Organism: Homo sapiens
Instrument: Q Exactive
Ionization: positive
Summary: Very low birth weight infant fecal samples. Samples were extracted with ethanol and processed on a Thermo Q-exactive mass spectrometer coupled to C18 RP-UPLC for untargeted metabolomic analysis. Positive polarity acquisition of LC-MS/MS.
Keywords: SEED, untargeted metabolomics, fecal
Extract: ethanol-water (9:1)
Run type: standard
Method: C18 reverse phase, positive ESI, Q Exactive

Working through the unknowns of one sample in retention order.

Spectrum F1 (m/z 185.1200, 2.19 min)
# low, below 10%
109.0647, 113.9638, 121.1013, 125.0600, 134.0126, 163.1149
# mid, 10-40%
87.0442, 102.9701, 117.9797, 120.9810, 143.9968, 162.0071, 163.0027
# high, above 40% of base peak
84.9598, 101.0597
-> Formula: undetermined. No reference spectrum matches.

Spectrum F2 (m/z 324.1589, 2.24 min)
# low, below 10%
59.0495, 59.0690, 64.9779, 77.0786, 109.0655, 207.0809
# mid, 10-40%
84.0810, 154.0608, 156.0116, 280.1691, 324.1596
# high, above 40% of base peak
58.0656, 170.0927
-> Likely formula C20H21NO3 ([M+H]+, ion C20H22NO3+). This scan alone may not settle the call.
Annotated peaks: 324.1596 = C20H22NO3+ precursor; 280.1691 = C19H22NO+ (CO2 lost); 207.0809 = C15H11O+ (C5H11NO2 lost); 109.0655 = C7H9O+; 84.0810 = C5H10N+; 59.0495 = C3H7O+; 58.0656 = C3H8N+

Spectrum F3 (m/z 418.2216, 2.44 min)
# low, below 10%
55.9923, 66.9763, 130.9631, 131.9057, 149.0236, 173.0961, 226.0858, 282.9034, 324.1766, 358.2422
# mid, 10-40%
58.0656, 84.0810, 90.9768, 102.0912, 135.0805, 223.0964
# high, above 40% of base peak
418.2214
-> Small ions: 84.0810 C5H10N+, 58.0656 C3H8N+. Possible markers: 84.0810 (lysine or pipecolate immonium). Formula: undetermined. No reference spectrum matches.

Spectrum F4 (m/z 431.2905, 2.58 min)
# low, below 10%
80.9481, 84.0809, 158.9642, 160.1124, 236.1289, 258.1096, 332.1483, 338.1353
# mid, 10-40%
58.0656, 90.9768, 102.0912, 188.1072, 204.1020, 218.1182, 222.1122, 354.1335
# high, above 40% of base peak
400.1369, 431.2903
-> Likely formula C25H38N2O4 ([M+H]+, ion C25H39N2O4+). Likely class: Benzene and substituted derivatives. This scan alone may not settle the call.
Ranked candidates for C25H38N2O4 [M+H]+: CN(C)CC(O)COc1ccc(C(C)(C)c2ccc(OCC(O)CN(C)C)cc2)cc1, p=0.44; none of these, p=0.56
Annotated peaks: 431.2903 = C25H39N2O4+ precursor; 236.1289 = C13H18NO3+ (C12H21NO lost); 222.1122 = C12H16NO3+; 218.1182 = C13H16NO2+; 204.1020 = C12H14NO2+; 188.1072 = C12H14NO+; 160.1124 = C11H14N+; 102.0912 = C5H12NO+; 84.0809 = C5H10N+; 58.0656 = C3H8N+

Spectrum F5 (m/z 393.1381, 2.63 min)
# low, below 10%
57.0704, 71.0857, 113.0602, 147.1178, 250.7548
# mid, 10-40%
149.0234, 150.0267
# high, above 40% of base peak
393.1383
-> Small ions: 147.1178 C11H15+, 113.0602 C6H9O2+, 71.0857 C5H11+, 57.0704 C4H9+. Formula: undetermined. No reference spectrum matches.

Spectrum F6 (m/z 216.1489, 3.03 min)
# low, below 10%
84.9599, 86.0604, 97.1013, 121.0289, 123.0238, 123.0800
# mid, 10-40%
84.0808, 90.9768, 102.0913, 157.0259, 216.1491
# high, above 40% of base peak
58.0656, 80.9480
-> Small ions: 84.0808 C5H10N+, 58.0656 C3H8N+. Possible markers: 84.0808 (lysine or pipecolate immonium). Formula: undetermined. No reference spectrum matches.

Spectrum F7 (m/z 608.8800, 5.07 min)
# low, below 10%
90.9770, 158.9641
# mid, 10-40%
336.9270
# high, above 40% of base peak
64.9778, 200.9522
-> Likely inorganic or metal-containing ion.

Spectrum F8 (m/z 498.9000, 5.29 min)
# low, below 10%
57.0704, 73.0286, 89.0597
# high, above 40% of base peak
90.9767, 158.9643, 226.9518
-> Likely salt cluster ion: C7H3O10F6Na6+.

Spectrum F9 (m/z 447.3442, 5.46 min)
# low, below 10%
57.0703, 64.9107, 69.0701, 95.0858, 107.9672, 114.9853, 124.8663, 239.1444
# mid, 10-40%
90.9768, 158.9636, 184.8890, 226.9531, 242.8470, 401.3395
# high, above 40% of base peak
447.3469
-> Precursor loses CH2O2 to 401.3395. Small ions: 95.0858 C7H11+, 69.0701 C5H9+, 57.0703 C4H9+. Formula: undetermined. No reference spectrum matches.
